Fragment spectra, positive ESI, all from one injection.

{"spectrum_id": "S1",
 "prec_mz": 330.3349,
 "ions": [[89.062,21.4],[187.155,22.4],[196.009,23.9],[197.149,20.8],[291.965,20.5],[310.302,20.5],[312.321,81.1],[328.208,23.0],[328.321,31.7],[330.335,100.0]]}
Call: Tentative composition C20H44NO2+. Some main peaks are unassigned, so the spectrum may be mixed. Elutes at 6.3 min.

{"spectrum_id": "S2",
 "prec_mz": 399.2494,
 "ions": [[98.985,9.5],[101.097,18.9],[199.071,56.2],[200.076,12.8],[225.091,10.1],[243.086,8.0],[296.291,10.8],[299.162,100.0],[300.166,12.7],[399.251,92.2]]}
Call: [M+H]+ of C18H39O7P; probably Tri(butoxyethyl)phosphate, CCCCOCCOP(=O)(OCCOCCCC)OCCOCCCC or a near isomer. Class: Organic phosphoric acids and derivatives. This scan alone may not settle the call. Elutes at 6.3 min.
Peaks: 98.985: H4O4P+ | 101.097: C6H13O+ | 299.162: C12H28O6P+ (C6H12O lost) | 399.251: C18H40O7P+ precursor
Ranked candidates for C18H39O7P [M+H]+: Tri(butoxyethyl)phosphate, CCCCOCCOP(=O)(OCCOCCCC)OCCOCCCC (0.45) | tris[1-(2-methylpropoxy)ethyl] phosphate, CC(C)COC(C)OP(=O)(OC(C)OCC(C)C)OC(C)OCC(C)C (0.04) | something else (0.51)

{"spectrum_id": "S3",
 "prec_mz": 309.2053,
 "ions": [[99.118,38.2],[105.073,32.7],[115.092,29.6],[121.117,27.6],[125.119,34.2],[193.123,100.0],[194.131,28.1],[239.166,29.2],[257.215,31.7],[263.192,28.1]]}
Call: Tentative composition C18H29O4+. Some main peaks are unassigned, so the spectrum may be mixed. Elutes at 6.0 min.

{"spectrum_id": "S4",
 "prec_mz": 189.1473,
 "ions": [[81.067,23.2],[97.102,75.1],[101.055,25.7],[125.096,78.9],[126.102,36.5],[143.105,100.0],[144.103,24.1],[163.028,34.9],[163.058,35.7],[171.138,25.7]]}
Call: C10H21O3+; most likely C10H20O3 as [M+H]+. No structure assigned. Elutes at 4.1 min.

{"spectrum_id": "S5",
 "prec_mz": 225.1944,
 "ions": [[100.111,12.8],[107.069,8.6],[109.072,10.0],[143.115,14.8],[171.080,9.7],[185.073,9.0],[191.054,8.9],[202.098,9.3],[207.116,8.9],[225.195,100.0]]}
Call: Tentative composition C13H25N2O+. Elutes at 4.7 min.

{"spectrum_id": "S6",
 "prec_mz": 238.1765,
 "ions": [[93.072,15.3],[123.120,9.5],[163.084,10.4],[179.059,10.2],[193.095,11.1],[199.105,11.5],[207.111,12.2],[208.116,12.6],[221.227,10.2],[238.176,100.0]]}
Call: Composition C12H25NNaO2+; not identified further. Another ion of the same compound would help confirm this. Elutes at 4.7 min.

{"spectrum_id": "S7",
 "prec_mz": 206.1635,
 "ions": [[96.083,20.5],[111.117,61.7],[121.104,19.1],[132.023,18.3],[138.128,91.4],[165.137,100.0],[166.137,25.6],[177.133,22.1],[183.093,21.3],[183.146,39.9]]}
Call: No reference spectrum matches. No formula scored well. Fragments with one fitting formula: 138.128 C9H16N+, 111.117 C8H15+. Elutes at 4.4 min.

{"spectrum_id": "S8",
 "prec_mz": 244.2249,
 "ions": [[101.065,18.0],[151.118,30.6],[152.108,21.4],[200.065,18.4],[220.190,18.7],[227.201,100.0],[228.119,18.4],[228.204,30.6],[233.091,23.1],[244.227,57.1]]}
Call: Tentative composition C14H30NO2+. This scan alone may not settle the call. Some main peaks are unassigned, so the spectrum may be mixed. Elutes at 5.1 min.

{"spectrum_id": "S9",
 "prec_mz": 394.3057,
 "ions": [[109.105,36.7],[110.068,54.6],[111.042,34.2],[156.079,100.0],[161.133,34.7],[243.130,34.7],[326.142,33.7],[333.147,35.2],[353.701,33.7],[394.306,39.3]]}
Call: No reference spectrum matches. No formula scored well. Fragments with one fitting formula: 161.133 C12H17+. Elutes at 5.7 min.

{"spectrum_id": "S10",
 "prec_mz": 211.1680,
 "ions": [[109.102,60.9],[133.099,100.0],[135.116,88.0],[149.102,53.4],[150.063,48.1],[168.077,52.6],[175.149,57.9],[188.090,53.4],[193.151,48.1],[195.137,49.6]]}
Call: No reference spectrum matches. No formula scored well. Elutes at 4.0 min.

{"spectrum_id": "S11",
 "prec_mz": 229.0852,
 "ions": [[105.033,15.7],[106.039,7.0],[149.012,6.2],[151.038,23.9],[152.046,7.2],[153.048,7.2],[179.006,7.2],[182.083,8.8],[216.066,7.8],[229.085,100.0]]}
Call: C14H13O3+; most likely C14H12O3 as [M+H]+. No structure assigned. Elutes at 5.6 min.

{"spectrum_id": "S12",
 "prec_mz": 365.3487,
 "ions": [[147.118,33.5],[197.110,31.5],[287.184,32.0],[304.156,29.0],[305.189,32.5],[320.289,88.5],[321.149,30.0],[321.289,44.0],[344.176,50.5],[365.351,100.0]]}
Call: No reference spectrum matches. No formula scored well. Mass differences fit C2H7N to 320.289. Elutes at 5.9 min.

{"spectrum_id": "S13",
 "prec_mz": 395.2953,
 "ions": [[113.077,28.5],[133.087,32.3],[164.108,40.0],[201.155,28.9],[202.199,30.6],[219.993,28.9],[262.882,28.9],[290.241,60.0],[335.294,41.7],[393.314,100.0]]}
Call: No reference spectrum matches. No formula scored well. Elutes at 5.4 min.

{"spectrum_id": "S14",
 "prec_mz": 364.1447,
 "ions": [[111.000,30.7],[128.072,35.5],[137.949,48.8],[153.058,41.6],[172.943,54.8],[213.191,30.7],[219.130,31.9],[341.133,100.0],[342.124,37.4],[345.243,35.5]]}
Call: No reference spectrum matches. No formula scored well. Elutes at 5.3 min.

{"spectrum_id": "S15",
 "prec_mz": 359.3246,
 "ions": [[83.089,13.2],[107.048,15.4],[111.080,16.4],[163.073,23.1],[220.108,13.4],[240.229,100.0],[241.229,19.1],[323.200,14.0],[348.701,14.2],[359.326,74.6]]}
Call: Tentative composition C20H43N2O3+. This scan alone may not settle the call. Some main peaks are unassigned, so the spectrum may be mixed. Elutes at 4.7 min.

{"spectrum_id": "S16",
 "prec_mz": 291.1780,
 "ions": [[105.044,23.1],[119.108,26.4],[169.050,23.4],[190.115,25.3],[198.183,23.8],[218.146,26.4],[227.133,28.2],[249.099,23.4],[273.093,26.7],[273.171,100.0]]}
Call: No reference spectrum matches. Formula candidates: C14H27O6+ 0.32. Elutes at 4.2 min.

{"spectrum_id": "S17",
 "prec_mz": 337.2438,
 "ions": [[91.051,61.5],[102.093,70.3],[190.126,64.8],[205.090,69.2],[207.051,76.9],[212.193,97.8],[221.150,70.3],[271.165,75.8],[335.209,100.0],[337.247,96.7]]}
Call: Tentative composition C17H34N2NaO3+. Another ion of the same compound would help confirm this. Some main peaks are unassigned, so the spectrum may be mixed. Elutes at 4.2 min.

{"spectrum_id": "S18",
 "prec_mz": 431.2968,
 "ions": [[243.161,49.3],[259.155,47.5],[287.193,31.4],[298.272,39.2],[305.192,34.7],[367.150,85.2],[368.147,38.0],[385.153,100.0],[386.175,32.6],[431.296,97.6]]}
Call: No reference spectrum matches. No formula scored well. Elutes at 5.7 min.

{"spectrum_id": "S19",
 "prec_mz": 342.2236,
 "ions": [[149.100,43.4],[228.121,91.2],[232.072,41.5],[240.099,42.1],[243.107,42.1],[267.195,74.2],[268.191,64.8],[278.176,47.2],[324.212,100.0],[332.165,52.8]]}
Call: Tentative composition C18H32NO5+. This scan alone may not settle the call. Some main peaks are unassigned, so the spectrum may be mixed. Elutes at 4.6 min.

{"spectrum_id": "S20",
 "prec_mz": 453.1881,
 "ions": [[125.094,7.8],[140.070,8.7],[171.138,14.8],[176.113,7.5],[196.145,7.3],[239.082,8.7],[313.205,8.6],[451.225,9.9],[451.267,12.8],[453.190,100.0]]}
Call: Tentative composition C24H30NaO7+. Another ion of the same compound would help confirm this. Elutes at 5.1 min.

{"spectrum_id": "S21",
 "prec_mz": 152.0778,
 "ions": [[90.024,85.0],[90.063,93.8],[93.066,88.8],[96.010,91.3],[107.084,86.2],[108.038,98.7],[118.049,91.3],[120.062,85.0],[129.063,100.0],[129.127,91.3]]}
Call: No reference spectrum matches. No formula scored well. Elutes at 4.4 min.

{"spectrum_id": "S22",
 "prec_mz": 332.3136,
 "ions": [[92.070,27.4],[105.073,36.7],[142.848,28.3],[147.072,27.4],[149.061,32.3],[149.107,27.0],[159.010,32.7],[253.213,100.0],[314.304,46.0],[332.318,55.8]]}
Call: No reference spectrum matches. No formula scored well. Mass differences fit H2O to 314.304. Fragments with one fitting formula: 92.070 C3H10NO2+. Elutes at 5.7 min.

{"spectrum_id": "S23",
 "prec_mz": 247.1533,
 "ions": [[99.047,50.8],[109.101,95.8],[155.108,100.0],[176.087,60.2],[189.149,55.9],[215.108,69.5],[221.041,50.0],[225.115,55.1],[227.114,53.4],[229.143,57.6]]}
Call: Tentative composition C12H23O5+. Some main peaks are unassigned, so the spectrum may be mixed. Elutes at 4.1 min.

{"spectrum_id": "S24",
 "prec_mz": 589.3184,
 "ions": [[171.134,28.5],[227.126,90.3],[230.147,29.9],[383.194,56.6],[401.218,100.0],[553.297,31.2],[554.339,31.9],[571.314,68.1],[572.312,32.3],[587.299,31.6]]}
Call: Composition C29H49O12+; not identified further. This scan alone may not settle the call. Elutes at 5.2 min.

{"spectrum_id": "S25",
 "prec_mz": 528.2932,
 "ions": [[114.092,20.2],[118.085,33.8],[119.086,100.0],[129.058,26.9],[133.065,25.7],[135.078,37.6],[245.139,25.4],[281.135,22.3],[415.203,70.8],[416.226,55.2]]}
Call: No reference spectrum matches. No formula scored well. Fragments with one fitting formula: 119.086 C9H11+, 114.092 C6H12NO+. Elutes at 5.4 min.

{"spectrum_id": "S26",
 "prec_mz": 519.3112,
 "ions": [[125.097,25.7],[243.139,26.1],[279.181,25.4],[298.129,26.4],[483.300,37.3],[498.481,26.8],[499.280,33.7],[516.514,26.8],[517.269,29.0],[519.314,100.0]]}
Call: Tentative composition C24H48NaO10+. Another ion of the same compound would help confirm this. Some main peaks are unassigned, so the spectrum may be mixed. Elutes at 5.1 min.

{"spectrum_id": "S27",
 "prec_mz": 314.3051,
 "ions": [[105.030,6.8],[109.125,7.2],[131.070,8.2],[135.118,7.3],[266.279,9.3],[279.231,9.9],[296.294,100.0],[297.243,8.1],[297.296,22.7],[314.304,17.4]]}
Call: C19H40NO2+; most likely C19H39NO2 as [M+H]+. No structure assigned. Elutes at 5.9 min.
Peaks: 296.294: C19H38NO+ (H2O lost) | 314.304: C19H40NO2+ precursor

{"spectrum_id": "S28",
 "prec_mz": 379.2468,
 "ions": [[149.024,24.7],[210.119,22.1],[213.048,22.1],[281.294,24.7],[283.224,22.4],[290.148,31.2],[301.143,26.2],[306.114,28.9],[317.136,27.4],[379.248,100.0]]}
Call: Tentative composition C22H35O5+. Some main peaks are unassigned, so the spectrum may be mixed. Elutes at 5.7 min.

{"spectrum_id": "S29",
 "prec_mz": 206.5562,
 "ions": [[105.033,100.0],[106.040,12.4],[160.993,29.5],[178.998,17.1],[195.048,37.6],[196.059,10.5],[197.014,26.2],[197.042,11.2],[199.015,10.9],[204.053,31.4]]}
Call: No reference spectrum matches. No formula scored well. Elutes at 5.6 min.

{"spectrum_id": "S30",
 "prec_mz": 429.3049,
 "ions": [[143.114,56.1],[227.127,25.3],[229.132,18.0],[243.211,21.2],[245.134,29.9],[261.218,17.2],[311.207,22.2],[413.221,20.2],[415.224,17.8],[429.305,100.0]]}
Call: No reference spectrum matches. No formula scored well. Elutes at 4.4 min.

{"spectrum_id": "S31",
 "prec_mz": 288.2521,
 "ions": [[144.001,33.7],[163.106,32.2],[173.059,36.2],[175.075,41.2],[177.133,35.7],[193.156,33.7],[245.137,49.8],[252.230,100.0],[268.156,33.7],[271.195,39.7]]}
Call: Tentative composition C16H34NO3+. Some main peaks are unassigned, so the spectrum may be mixed. Elutes at 4.5 min.

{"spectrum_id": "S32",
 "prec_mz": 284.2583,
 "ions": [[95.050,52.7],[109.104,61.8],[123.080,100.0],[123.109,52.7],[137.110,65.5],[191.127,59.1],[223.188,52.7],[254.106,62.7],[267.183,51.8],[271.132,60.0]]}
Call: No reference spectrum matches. No formula scored well. Elutes at 4.8 min.

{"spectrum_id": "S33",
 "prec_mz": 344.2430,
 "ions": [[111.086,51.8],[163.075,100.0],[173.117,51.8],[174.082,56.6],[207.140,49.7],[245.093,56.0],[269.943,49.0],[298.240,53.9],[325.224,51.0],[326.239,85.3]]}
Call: Tentative composition C18H34NO5+. Some main peaks are unassigned, so the spectrum may be mixed. Elutes at 4.5 min.

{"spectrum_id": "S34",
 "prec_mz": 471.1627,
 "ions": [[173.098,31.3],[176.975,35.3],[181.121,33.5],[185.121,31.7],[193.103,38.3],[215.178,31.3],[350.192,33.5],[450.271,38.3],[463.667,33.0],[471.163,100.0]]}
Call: Tentative composition C20H32KO10+. Another ion of the same compound would help confirm this. Some main peaks are unassigned, so the spectrum may be mixed. Elutes at 4.3 min.

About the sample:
Source: Homo sapiens
MS platform: maXis
Extract: ethanol-water (1:1)
Material: skin swab, index finger
Clinical group: healthy
Method: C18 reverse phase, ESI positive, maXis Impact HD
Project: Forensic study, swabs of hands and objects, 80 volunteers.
